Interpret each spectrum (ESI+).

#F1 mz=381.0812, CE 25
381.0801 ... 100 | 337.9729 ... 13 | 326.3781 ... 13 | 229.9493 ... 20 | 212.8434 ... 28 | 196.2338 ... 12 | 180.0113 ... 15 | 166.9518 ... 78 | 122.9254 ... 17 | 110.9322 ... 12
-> Likely inorganic or metal-containing ion. Estimated probability 0.65. tR 1.4 min.

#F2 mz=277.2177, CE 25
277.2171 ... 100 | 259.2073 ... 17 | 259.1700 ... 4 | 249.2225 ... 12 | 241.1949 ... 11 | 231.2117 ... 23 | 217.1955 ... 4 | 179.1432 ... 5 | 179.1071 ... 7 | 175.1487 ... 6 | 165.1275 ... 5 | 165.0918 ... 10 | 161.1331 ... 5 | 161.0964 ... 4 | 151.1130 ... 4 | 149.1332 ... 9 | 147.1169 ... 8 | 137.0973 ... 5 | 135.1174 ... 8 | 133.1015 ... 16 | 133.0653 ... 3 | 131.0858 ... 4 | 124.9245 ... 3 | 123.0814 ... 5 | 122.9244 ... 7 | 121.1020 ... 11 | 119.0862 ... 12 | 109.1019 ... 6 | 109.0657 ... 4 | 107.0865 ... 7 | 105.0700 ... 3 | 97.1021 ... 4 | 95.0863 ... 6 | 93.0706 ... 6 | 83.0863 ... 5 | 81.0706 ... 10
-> Composition C18H29O2+; not identified further. Estimated probability 1.00. tR 1.5 min.
Fragment ions: 277.2171: C18H29O2+ precursor | 259.2073: C18H27O+ loss of H2O | 249.2225: C17H29O+ loss of CO | 175.1487: C13H19+ | 165.0918: C10H13O2+ | 161.1331: C12H17+ | 151.1130: C10H15O+ | 149.1332: C11H17+ | 137.0973: C9H13O+ | 135.1174: C10H15+ | 133.1015: C10H13+ | 133.0653: C9H9O+ | 131.0858: C10H11+ | 123.0814: C8H11O+ | 121.1020: C9H13+ | 119.0862: C9H11+ | 109.1019: C8H13+ | 109.0657: C7H9O+ | 107.0865: C8H11+ | 105.0700: C8H9+ | 97.1021: C7H13+ | 95.0863: C7H11+ | 93.0706: C7H9+ | 83.0863: C6H11+ | 81.0706: C6H9+

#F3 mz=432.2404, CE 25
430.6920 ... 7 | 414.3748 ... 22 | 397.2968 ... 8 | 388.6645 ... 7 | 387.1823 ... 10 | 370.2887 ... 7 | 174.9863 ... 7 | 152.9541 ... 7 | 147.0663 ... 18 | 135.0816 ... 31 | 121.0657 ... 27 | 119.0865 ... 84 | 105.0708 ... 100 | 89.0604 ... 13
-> C24H34NO6+; most likely C24H30O6 as [M+NH4]+. No structure assigned. Estimated probability 0.82. tR 1.4 min.
Fragment ions: 387.1823: C22H27O6+ loss of C2H7N | 147.0663: C6H11O4+ | 135.0816: C9H11O+ | 121.0657: C8H9O+ | 119.0865: C9H11+ | 105.0708: C8H9+

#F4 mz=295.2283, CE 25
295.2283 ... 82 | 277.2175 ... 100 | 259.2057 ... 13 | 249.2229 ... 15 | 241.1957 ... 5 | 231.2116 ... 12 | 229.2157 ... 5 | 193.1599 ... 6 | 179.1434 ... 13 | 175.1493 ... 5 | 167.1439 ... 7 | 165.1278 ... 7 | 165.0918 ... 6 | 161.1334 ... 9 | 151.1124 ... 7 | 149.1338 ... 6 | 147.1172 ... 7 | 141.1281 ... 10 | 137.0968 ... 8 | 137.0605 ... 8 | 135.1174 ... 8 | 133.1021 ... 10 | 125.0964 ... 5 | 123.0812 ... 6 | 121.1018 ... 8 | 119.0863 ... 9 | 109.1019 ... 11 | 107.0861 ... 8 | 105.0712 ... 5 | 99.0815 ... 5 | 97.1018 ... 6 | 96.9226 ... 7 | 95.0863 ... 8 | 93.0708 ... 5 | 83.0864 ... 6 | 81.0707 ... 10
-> C18H31O3+; most likely C18H30O3 as [M+H]+. No structure assigned. tR 1.4 min.

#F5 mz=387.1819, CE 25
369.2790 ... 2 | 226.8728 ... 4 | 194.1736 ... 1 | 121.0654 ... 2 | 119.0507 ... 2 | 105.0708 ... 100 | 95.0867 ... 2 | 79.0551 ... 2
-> Tentative composition C22H27O6+. Estimated probability 0.86. tR 1.4 min.
Fragment ions: 105.0708: C8H9+

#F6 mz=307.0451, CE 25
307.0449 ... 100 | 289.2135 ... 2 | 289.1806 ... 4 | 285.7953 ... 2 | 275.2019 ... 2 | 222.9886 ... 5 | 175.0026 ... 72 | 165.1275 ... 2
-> Losses from the precursor: C5H8O4 to 175.0026. Ranked ion formulas (unconfirmed): C15H12FO4S+ (score 0.68, explains 58%). Top candidate: [M+H]+ of C15H11FO4S. tR 1.4 min.

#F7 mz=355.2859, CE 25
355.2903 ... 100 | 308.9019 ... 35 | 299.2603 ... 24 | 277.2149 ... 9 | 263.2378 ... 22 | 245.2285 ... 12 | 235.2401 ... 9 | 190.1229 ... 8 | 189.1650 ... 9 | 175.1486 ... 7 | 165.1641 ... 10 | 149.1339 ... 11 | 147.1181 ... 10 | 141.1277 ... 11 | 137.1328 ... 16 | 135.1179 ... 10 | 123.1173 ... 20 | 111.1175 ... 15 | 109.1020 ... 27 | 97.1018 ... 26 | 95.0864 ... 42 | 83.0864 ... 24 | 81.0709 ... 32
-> By mass alone: 149.1339 C11H17+, 147.1181 C11H15+, 135.1179 C10H15+, 111.1175 C8H15+, 109.1020 C8H13+, 97.1018 C7H13+, 95.0864 C7H11+, 83.0864 C6H11+, 81.0709 C6H9+. tR 1.4 min.

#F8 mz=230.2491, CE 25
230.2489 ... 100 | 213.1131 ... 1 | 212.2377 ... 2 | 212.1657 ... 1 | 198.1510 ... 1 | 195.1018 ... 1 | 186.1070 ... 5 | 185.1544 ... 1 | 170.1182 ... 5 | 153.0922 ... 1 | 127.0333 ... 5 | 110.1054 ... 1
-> Tentative composition C14H32NO+. tR 1.4 min.

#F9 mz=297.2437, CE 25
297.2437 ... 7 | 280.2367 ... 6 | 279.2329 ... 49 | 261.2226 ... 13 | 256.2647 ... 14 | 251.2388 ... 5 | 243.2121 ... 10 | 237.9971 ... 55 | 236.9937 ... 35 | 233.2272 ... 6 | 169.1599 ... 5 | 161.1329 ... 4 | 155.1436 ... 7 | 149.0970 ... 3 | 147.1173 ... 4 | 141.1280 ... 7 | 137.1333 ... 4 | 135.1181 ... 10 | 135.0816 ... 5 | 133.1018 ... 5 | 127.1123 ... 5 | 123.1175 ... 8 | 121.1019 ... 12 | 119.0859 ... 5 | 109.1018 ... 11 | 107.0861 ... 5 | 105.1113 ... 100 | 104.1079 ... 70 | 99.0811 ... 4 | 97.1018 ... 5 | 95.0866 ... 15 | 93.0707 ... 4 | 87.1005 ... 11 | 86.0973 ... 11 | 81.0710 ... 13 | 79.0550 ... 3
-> By mass alone: 135.1181 C10H15+, 123.1175 C9H15+, 121.1019 C9H13+, 109.1018 C8H13+, 107.0861 C8H11+, 104.1079 C5H14NO+, 97.1018 C7H13+, 95.0866 C7H11+, 86.0973 C5H12N+, 81.0710 C6H9+. The spectrum may be mixed. tR 1.4 min.

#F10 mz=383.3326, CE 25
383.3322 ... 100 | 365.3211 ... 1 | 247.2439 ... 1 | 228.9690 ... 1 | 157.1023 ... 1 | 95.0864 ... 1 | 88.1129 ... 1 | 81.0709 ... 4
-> C27H43O+; most likely C27H42O as [M+H]+. No structure assigned. Likely class: Steroids and steroid derivatives. Estimated probability 0.78. tR 1.5 min.
Fragment ions: 383.3322: C27H43O+ precursor | 247.2439: C18H31+ | 157.1023: C12H13+ | 95.0864: C7H11+ | 81.0709: C6H9+
Structure candidates, most likely first: 3,5-cholestadien-7-one, CC(C)CCCC(C)C1CCC2C3C(=O)C=C4C=CCCC4(C)C3CCC12C as [M+H]+, p=51% | CC(C)CCCC(C)C1CCC2C3=CC=C4CC(=O)CCC4(C)C3CCC21C as [M+H]+, p=13% | 7-Oxocholesterol, CC(C)CCCC(C)C1CCC2C3C(=O)C=C4CC(O)CCC4(C)C3CCC12C as [M+H-H2O]+, p=4% | CC(C)CCCC(C)C1CCC2C3C(C=O)=C4C=CCCC4(C)C3CCC12C as [M+H]+, p=4% | other, p=28%

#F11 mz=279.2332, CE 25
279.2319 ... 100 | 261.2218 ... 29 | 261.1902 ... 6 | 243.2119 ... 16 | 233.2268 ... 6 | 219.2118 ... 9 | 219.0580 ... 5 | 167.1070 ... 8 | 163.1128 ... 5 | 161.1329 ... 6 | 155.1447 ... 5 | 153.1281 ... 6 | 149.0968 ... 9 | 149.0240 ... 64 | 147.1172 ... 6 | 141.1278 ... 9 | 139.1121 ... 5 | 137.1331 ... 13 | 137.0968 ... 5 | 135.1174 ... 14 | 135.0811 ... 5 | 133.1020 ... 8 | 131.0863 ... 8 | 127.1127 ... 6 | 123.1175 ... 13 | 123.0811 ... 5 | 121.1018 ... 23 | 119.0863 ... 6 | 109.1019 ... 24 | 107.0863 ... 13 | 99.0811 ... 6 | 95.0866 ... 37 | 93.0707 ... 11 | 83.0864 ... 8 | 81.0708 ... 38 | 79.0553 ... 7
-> Composition C18H31O2+; not identified further. Estimated probability 1.00. tR 1.4 min.
Fragment ions: 279.2319: C18H31O2+ precursor | 243.2119: C18H27+ loss of 2 H2O | 219.2118: C16H27+ loss of C2H4O2 | 163.1128: C11H15O+ | 161.1329: C12H17+ | 155.1447: C10H19O+ | 153.1281: C10H17O+ | 149.0968: C10H13O+ | 147.1172: C11H15+ | 141.1278: C9H17O+ | 139.1121: C9H15O+ | 137.1331: C10H17+ | 137.0968: C9H13O+ | 135.1174: C10H15+ | 135.0811: C9H11O+ | 133.1020: C10H13+ | 131.0863: C10H11+ | 127.1127: C8H15O+ | 123.1175: C9H15+ | 123.0811: C8H11O+ | 121.1018: C9H13+ | 119.0863: C9H11+ | 109.1019: C8H13+ | 107.0863: C8H11+ | 99.0811: C6H11O+ | 95.0866: C7H11+ | 93.0707: C7H9+ | 83.0864: C6H11+ | 81.0708: C6H9+ | 79.0553: C6H7+

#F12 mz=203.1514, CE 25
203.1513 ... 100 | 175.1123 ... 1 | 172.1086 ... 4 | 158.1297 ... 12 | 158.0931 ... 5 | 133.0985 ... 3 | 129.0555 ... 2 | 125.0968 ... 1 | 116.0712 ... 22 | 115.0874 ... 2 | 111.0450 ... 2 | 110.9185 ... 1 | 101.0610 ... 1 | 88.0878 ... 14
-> Tentatively Symmetric dimethylarginine, CN=C(NC)NCCCC(N)C(=O)O (C8H18N4O2, [M+H]+). Likely class: Carboxylic acids and derivatives. Estimated probability 0.51. tR 1.5 min.
Fragment ions: 203.1513: C8H19N4O2+ precursor | 172.1086: C7H14N3O2+ loss of CH5N | 158.1297: C7H16N3O+ loss of CH3NO | 158.0931: C6H12N3O2+ loss of C2H7N | 133.0985: C5H13N2O2+ loss of C3H6N2 | 116.0712: C5H10NO2+ loss of C3H9N3 | 115.0874: C5H11N2O+ loss of C3H8N2O | 111.0450: C6H7O2+ loss of C2H12N4 | 101.0610: C5H9O2+ | 88.0878: C3H10N3+
Structure candidates for C8H18N4O2 [M+H]+, most likely first: Symmetric dimethylarginine, CN=C(NC)NCCCC(N)C(=O)O, p=51% | N,N-dimethylarginine, [H]N=C(NCCCC(N)C(=O)O)N(C)C, p=12% | other, p=37%

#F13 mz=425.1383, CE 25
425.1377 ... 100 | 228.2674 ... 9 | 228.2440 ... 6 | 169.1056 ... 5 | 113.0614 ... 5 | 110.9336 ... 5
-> Tentative composition C22H26KO6+. This ion alone may not settle the call. tR 1.4 min.

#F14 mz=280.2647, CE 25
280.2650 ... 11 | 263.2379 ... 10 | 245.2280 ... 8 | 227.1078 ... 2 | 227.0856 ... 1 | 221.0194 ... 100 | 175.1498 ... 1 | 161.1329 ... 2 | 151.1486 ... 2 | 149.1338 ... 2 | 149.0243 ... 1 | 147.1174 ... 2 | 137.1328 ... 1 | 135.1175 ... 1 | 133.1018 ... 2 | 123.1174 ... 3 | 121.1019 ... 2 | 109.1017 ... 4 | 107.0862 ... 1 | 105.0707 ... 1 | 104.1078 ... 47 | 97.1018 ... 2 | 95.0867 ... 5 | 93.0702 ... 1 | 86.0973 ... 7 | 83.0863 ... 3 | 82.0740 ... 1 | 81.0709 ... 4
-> Tentative composition C18H34NO+. The spectrum may be mixed. tR 1.5 min.

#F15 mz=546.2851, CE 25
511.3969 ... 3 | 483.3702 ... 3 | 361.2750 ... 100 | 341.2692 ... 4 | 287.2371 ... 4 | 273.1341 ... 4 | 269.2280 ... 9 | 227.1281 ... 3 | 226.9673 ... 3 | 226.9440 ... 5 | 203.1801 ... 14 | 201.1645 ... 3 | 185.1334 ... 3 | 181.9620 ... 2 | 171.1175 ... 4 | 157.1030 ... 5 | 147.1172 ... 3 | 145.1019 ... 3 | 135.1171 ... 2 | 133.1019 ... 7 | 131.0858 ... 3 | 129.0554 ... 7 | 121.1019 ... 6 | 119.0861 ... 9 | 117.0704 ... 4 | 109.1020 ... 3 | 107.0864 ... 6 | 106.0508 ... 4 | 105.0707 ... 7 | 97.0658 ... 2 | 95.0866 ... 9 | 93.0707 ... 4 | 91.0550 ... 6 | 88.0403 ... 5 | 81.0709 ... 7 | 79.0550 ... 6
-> Composition C26H45NO9P+; not identified further. tR 1.4 min.

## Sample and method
Organism or sample type: Mus musculus
MS platform: Thermo Q Exactive Plus Orbitrap
Run details: method: positive mode, reversed phase C18; treatment: normal diet; genotype: wild type; time: 16 weeks; material: liver; chromatography: Reversed phase; ACQUITY UPLC CSH C18 (100 x 2.1mm,1.7um)
Dataset: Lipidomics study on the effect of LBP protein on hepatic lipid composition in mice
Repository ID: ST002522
